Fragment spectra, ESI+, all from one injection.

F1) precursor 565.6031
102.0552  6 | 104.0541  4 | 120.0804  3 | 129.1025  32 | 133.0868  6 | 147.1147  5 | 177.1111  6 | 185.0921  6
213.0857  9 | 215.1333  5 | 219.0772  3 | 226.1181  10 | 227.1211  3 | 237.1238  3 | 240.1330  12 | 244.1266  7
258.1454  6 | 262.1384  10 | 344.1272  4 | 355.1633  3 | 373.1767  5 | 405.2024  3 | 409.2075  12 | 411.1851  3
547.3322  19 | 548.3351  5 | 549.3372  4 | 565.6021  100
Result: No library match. No formula scored well. By mass alone: 133.0868 C6H13O3+, 120.0804 C8H10N+, 102.0552 C4H8NO2+. tR 233 s.

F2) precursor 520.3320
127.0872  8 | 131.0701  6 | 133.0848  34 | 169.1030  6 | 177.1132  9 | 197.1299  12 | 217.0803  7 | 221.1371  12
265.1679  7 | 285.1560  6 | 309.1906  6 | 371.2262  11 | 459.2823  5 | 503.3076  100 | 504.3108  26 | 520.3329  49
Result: [M+NH4]+ of C22H46O12, probably undecaethylene glycol, OCCOCCOCCOCCOCCOCCOCCOCCOCCOCCOCCO. Likely class: Organooxygen compounds. (p = 0.82). tR 226 s.
Peak formulas, by exact mass: 131.0701 C6H11O3+; 177.1132 C8H17O4+ (*CCOCCOCCOCCO); 221.1371 C10H21O5+ (*CCOCCOCCOCCOCCO); 285.1560 C11H25O8+; 371.2262 C16H35O9+ (*OCCOCCOCCOCCOCCOCCOCCOCCO); 459.2823 C20H43O11+ (*OCCOCCOCCOCCOCCOCCOCCOCCOCCOCCO); 503.3076 C22H47O12+; 520.3329 C22H50NO12+ (precursor)
Structure candidates for C22H46O12 [M+NH4]+, most likely first: 0.82 undecaethylene glycol, OCCOCCOCCOCCOCCOCCOCCOCCOCCOCCOCCO; 0.18 other

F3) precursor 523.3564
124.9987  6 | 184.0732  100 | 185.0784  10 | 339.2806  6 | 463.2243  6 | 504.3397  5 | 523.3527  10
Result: Ion formula probably C26H53NO7P+. The selected precursor is its M+1 isotope peak. (p = 0.84). tR 471 s.

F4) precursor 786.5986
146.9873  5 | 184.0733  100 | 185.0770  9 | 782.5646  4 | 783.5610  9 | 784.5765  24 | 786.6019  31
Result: The ion is C44H85NO8P+. Likely class: Glycerophospholipids. A better scan would help confirm this. (p = 0.95). tR 545 s.

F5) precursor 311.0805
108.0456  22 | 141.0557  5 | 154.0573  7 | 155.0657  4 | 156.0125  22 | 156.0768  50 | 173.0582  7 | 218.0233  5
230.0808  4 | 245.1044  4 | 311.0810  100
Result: [M+H]+ of C12H14N4O4S, probably Sulfadimethoxine, COc1cc(NS(=O)(=O)c2ccc(N)cc2)nc(OC)n1. Likely class: Benzene and substituted derivatives. (p = 0.77). tR 283 s.
Peak formulas, by exact mass: 108.0456 C6H6NO+; 141.0557 C7H9O3+; 154.0573 C7H10N2S+•; 156.0125 C6H6NO2S+ (*S(=O)(=O)c1ccc(N)cc1); 156.0768 C6H10N3O2+ (*Nc1cc(OC)nc(OC)n1); 173.0582 C9H7N3O+•; 218.0233 C6H8N3O4S+ (*S(=O)(=O)Nc1cc(OC)nc(OC)n1); 245.1044 C12H13N4O2+; 311.0810 C12H15N4O4S+ (precursor)
Structure candidates for C12H14N4O4S [M+H]+, most likely first: 0.77 Sulfadimethoxine, COc1cc(NS(=O)(=O)c2ccc(N)cc2)nc(OC)n1; 0.09 sulphamoprine, COc1cc(OC)nc(NS(=O)(=O)c2ccc(N)cc2)n1; 0.05 Sulfadoxine, COc1ncnc(NS(=O)(=O)c2ccc(N)cc2)c1OC; 0.09 other

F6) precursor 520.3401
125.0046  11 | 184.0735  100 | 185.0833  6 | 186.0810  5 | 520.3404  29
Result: Probably LPC 18:2, C26H50NO7P, as [M+H]+. (p = 0.83). tR 443 s.

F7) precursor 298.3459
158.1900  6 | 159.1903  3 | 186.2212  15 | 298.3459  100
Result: [M]+ of C20H44N; a weak lead is Octyl-decyl-dimethylammonium, CCCCCCCCCC[N+](C)(C)CCCCCCCC or something close to it. Likely class: Organonitrogen compounds. (p = 0.51). tR 493 s.
Peak formulas, by exact mass: 158.1900 C10H24N+; 186.2212 C12H28N+; 298.3459 C20H44N+ (precursor)
Structure candidates for C20H44N [M]+, most likely first: 0.50 Octyl-decyl-dimethylammonium, CCCCCCCCCC[N+](C)(C)CCCCCCCC; 0.50 other

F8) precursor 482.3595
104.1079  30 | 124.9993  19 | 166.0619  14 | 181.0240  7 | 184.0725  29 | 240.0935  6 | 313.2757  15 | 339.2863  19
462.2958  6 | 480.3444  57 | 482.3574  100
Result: Probably LPC O-16:0, C24H52NO6P, as [M+H]+. (p = 0.72). tR 476 s.
Peak formulas, by exact mass: 104.1079 C5H14NO+; 166.0619 C5H13NO3P+; 313.2757 C19H37O3+; 482.3574 C24H53NO6P+ (precursor)

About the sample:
Species: Homo sapiens
Acquired on: maXis
Sample metadata: material: lung tissue; extract: ethyl acetate:methanol:water 2:2:1; clinical group: cystic fibrosis
Dataset: Cystic Fibrosis Human lung tissue
MassIVE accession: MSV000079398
